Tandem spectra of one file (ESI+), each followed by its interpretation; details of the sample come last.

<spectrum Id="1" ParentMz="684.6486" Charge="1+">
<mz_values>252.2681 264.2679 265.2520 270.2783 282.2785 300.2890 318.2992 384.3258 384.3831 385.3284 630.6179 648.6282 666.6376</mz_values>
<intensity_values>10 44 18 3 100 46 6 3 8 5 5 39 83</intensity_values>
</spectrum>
Tentatively the lipid Cer 42:0;O4 (C42H85NO5, [M+H]+). tR 30.8 min.
Peaks:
- 252.2681 C17H34N+
- 264.2679 C18H34N+
- 265.2520 C18H33O+
- 282.2785 C18H36NO+
- 300.2890 C18H38NO2+
- 318.2992 C18H40NO3+
- 384.3831 C24H50NO2+
- 385.3284 C23H45O4+
- 630.6179 C42H80NO2+ loss of 3 H2O
- 648.6282 C42H82NO3+ loss of 2 H2O
- 666.6376 C42H84NO4+ loss of H2O

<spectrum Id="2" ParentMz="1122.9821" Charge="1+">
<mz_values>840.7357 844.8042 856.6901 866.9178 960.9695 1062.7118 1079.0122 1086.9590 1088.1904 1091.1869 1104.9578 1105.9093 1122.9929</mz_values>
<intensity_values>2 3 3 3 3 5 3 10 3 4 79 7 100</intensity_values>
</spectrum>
Tentative composition C68H132NO10+. tR 26.3 min.

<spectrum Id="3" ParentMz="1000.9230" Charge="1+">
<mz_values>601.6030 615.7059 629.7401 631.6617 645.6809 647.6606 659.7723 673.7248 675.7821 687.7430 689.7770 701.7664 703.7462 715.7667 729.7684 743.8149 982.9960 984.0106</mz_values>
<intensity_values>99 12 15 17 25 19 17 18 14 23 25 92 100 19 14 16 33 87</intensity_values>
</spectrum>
Tentative composition C64H122NO6+. tR 31.0 min.

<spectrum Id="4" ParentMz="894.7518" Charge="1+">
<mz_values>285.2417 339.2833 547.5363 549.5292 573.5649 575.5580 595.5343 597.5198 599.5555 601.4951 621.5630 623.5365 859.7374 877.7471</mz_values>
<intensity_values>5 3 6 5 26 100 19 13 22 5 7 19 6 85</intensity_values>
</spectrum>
Tentative composition C57H100NO6+. tR 27.0 min.

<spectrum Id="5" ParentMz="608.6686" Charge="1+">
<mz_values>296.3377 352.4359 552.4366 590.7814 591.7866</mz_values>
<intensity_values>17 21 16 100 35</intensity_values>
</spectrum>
Tentative composition C41H86NO+. tR 30.2 min.

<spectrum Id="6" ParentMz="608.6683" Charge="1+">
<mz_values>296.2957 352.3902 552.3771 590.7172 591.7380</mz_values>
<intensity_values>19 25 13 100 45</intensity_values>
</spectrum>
Tentative composition C41H86NO+. tR 29.7 min.

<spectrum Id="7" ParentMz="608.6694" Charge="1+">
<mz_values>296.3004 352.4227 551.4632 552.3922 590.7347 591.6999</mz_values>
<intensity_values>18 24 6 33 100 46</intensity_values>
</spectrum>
Likely inorganic or metal-containing ion. This scan alone may not settle the call. tR 33.9 min.

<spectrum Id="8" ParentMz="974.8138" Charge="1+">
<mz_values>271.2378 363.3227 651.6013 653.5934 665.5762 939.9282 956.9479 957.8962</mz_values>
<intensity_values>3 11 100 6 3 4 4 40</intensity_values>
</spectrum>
Tentative composition C63H108NO6+. tR 27.9 min.

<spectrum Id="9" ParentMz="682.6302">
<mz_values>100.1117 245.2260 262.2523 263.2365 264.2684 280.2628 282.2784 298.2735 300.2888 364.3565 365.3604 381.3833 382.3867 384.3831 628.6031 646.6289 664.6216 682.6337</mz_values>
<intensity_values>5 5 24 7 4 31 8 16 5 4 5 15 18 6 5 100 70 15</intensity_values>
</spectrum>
Tentative composition C42H84NO5+. tR 33.6 min.
Peaks:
- 100.1117 C6H14N+
- 245.2260 C18H29+
- 262.2523 C18H32N+
- 263.2365 C18H31O+
- 264.2684 C18H34N+
- 280.2628 C18H34NO+
- 282.2784 C18H36NO+
- 298.2735 C18H36NO2+
- 300.2888 C18H38NO2+
- 384.3831 C24H50NO2+
- 628.6031 C42H78NO2+ loss of 3 H2O
- 664.6216 C42H82NO4+ loss of H2O
- 682.6337 C42H84NO5+ (precursor)

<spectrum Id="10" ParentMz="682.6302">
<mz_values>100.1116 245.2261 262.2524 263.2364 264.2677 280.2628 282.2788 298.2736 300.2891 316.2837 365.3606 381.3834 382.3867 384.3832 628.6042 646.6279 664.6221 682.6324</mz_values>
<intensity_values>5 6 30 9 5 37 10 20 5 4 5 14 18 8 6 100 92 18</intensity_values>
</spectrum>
Tentative composition C42H84NO5+. tR 32.8 min.
Peaks:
- 100.1116 C6H14N+
- 245.2261 C18H29+
- 262.2524 C18H32N+
- 263.2364 C18H31O+
- 264.2677 C18H34N+
- 280.2628 C18H34NO+
- 282.2788 C18H36NO+
- 298.2736 C18H36NO2+
- 300.2891 C18H38NO2+
- 316.2837 C18H38NO3+
- 384.3832 C24H50NO2+
- 664.6221 C42H82NO4+ loss of H2O
- 682.6324 C42H84NO5+ (precursor)

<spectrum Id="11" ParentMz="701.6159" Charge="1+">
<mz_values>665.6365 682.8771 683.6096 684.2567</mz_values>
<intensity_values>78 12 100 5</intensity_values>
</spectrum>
Tentative composition C44H81N2O4+. tR 32.8 min.
Peaks:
- 683.6096 C44H79N2O3+ loss of H2O
Structure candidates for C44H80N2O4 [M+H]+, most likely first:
- 0.35 CCCCCCC(O)CCCCCCCCCCC(=O)NCc1cccc(CNC(=O)CCCCCCCCCCC(O)CCCCCC)c1
- 0.04 1-N,3-N-bis(12-hydroxyoctadecyl)benzene-1,3-dicarboxamide, CCCCCCC(O)CCCCCCCCCCCNC(=O)c1cccc(C(=O)NCCCCCCCCCCCC(O)CCCCCC)c1
- 0.61 other

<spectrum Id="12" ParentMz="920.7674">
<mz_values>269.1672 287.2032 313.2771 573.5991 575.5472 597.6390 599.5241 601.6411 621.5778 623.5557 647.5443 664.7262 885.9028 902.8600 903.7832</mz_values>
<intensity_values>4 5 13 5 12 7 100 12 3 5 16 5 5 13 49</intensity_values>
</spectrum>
Ion C59H102NO6+, likely [M+NH4]+ of C59H98O6; structure open. Likely class: Glycerolipids. tR 27.3 min.
Peaks:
- 313.2771 C22H35N+•
- 599.5241 C36H71O6+
- 647.5443 C40H73NO5+•

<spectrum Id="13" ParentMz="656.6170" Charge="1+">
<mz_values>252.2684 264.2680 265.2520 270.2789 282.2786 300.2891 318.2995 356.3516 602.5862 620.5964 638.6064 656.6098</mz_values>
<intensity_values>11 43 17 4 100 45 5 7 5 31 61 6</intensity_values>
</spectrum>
Tentatively the lipid Cer 40:0;O4 (C40H81NO5, [M+H]+). tR 32.4 min.
Peaks:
- 252.2684 C17H34N+
- 264.2680 C18H34N+
- 265.2520 C18H33O+
- 270.2789 C17H36NO+
- 282.2786 C18H36NO+
- 300.2891 C18H38NO2+
- 318.2995 C18H40NO3+
- 356.3516 C22H46NO2+
- 602.5862 C40H76NO2+ loss of 3 H2O
- 620.5964 C40H78NO3+ loss of 2 H2O
- 638.6064 C40H80NO4+ loss of H2O
- 656.6098 C40H82NO5+ (precursor)

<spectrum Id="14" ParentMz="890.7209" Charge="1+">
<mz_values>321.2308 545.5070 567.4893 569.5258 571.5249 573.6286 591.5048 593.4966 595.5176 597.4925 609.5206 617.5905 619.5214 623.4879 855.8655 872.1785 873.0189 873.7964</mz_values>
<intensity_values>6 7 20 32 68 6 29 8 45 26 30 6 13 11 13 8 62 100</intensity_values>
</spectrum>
Tentative composition C57H96NO6+. Likely class: Glycerolipids. tR 26.1 min.
Peaks:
- 545.5070 C40H65+
- 567.4893 C42H63+
- 569.5258 C39H69O2+
- 571.5249 C42H67+
- 609.5206 C41H69O3+
- 623.4879 C40H65NO4+•

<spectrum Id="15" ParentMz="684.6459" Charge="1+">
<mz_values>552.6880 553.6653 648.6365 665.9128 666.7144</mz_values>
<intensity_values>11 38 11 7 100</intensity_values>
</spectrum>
Likely inorganic or metal-containing ion. tR 25.6 min.

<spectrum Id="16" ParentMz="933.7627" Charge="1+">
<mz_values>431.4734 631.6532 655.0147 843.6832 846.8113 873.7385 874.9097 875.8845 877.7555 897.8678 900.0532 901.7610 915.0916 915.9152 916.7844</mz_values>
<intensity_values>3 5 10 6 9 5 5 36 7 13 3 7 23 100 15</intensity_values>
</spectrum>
Tentative composition C59H101N2O6+. This ion alone may not settle the call. tR 26.2 min.

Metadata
Source given for the study: soil microbial community
Acquired on: LTQ Orbitrap Velos Pro
Time: 10 min after wet-up
Method: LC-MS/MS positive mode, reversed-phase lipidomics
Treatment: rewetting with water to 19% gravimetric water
Material: arid grassland soil
Project: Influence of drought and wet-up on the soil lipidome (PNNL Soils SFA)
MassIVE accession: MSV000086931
